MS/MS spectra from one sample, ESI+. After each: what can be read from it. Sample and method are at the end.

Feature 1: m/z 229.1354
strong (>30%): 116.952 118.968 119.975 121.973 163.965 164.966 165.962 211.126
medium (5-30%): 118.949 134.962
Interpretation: Precursor loses H2O to 211.126. Elutes at 765 s.

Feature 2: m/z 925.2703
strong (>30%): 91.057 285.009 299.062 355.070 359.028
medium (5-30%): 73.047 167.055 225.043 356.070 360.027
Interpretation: Likely siloxane background ion. Estimated probability 0.95. Elutes at 675 s.

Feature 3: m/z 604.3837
strong (>30%): 177.127 [C12H17O+ from *Cc1cc(C)c(O)c(C(C)(C)C)c1] 207.101 [C12H15O3+] 263.164 [C16H23O3+ from *CCOC(=O)CCc1cc(C)c(O)c(C(C)(C)C)c1]
medium (5-30%): 87.044 [C4H7O2+] 121.064 [C8H9O+] 159.916 163.075 [C10H11O2+] 326.143 356.184
weak (<5%): 100.124
Interpretation: [M+NH4]+ of C34H50O8, probably Cc1cc(CCC(=O)OCCOCCOCCOC(=O)CCc2cc(C)c(O)c(C(C)(C)C)c2)cc(C(C)(C)C)c1O. Class: Benzene and substituted derivatives. Estimated probability 0.84. Elutes at 685 s.
Chance of each structure for C34H50O8 [M+NH4]+: Cc1cc(CCC(=O)OCCOCCOCCOC(=O)CCc2cc(C)c(O)c(C(C)(C)C)c2)cc(C(C)(C)C)c1O, p=84% | something else, p=16%

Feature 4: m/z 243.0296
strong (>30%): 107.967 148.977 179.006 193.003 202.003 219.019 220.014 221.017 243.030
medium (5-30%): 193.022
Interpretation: Likely iron adduct ion: FeC7H13N3O3+. Estimated probability 0.78. Elutes at 770 s.

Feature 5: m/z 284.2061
strong (>30%): 89.060 [C4H9O2+] 133.086 [C6H13O3+] 239.149 [C10H23O6+]
medium (5-30%): 73.029 [C3H5O2+] 90.976 103.063 107.967 177.113 179.178 225.062
Interpretation: [M+NH4]+ of C12H26O6; best candidate, uncertain: 3,6,9,12,15-Pentaoxaheptadecan-1-ol, CCOCCOCCOCCOCCOCCO. Estimated probability 0.53. Elutes at 763 s.
Chance of each structure for C12H26O6 [M+NH4]+: 3,6,9,12,15-Pentaoxaheptadecan-1-ol, CCOCCOCCOCCOCCOCCO, p=53% | something else, p=47%

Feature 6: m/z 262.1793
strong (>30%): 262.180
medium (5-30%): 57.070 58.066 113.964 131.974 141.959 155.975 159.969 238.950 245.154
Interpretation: Ion formula C16H24NO2+; adduct and structure open. This scan alone may not settle the call. Elutes at 771 s.

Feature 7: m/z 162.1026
strong (>30%): 162.102 [C9H12N3+ (precursor)]
medium (5-30%): 79.035 122.071 [C6H8N3+]
Interpretation: Ion formula C9H12N3+; adduct and structure open. This scan alone may not settle the call. Estimated probability 0.98. Elutes at 629 s.
Chance of each structure for C9H11N3 [M+H]+: 2,5,7-trimethylpyrazolo[1,5-a]pyrimidine, Cc1cc(C)n2nc(C)cc2n1, p=12% | something else, p=88%

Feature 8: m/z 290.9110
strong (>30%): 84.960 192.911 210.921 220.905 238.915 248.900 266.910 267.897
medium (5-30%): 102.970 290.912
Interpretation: Likely inorganic or metal-containing ion. Estimated probability 0.80. Elutes at 800 s.

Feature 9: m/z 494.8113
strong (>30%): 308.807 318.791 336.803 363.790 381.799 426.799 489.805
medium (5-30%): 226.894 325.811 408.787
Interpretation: Likely inorganic or metal-containing ion. Estimated probability 0.80. Elutes at 765 s.

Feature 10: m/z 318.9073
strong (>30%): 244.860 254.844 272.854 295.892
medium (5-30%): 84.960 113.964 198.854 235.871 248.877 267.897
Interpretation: Likely inorganic or metal-containing ion. Estimated probability 0.80. Elutes at 779 s.

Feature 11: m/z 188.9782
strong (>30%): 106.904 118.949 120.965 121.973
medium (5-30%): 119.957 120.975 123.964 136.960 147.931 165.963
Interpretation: Likely inorganic or metal-containing ion. Estimated probability 0.80. Elutes at 685 s.

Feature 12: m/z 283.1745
strong (>30%): 89.060 [C4H9O2+ from *CCOCCO] 133.086 [C6H13O3+ from *CCOCCOCCO]
medium (5-30%): 239.150 [C10H23O6+]
weak (<5%): 270.329
Interpretation: [M+H]+ of C12H26O7, probably Hexaethylene glycol, OCCOCCOCCOCCOCCOCCO. Estimated probability 0.89. Elutes at 763 s.
Chance of each structure for C12H26O7 [M+H]+: Hexaethylene glycol, OCCOCCOCCOCCOCCOCCO, p=89% | something else, p=11%

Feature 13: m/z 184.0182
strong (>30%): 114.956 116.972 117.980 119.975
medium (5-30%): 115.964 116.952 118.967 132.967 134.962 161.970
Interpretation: Likely inorganic or metal-containing ion. Estimated probability 0.80. Elutes at 703 s.

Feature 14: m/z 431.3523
strong (>30%): 167.070 [C9H11O3+] 431.353 [C28H47O3+ (precursor)]
medium (5-30%): 57.070 [C4H9+] 71.086 [C5H11+] 95.085 [C7H11+] 151.075 [C9H11O2+] 165.055 [C9H9O3+] 165.091 [C10H13O2+] 193.086 [C11H13O3+] 207.101 [C12H15O3+]
Interpretation: Ion formula probably C28H47O3+. Estimated probability 0.68. Elutes at 645 s.
Chance of each structure for C28H46O3 [M+H]+: CC(=CCC1=C(O)C(C)=C(C)C(=O)C1=O)CCCC(C)CCCC(C)CCCC(C)C, p=28% | CC1=C(C)C2=C(CCC(C)(CCCC(C)CCCC(C)CCCC(C)C)O2)C(=O)C1=O, p=16% | COC1=C(CC=C(C)CCCC(C)CCCC(C)CCCC(C)C)C(=O)C(C)=CC1=O, p=4% | something else, p=52%

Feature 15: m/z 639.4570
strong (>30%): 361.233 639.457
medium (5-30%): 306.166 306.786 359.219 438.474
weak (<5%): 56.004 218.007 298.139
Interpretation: Candidate ion formulas, none certain: C35H63N2O8+, score 0.19. Elutes at 593 s.

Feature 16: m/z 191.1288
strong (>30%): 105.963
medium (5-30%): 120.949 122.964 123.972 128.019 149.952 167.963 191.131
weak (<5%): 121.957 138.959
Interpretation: Ion formula probably C10H15N4+. This scan alone may not settle the call. Much of the strong signal is not assigned to this ion. Elutes at 771 s.

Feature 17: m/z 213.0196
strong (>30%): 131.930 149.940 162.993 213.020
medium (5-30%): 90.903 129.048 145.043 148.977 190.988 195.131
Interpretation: Likely iron adduct ion: FeC6H11N3O2+. Estimated probability 0.89. Elutes at 770 s.

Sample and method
Organism: Homo sapiens
Acquired on: Q Exactive
Dose: dilution factor 5
Extract: 80% ethanol
Material: serum (NIST SRM 1950)
Method: Kinetex 1.7 um C18
Title: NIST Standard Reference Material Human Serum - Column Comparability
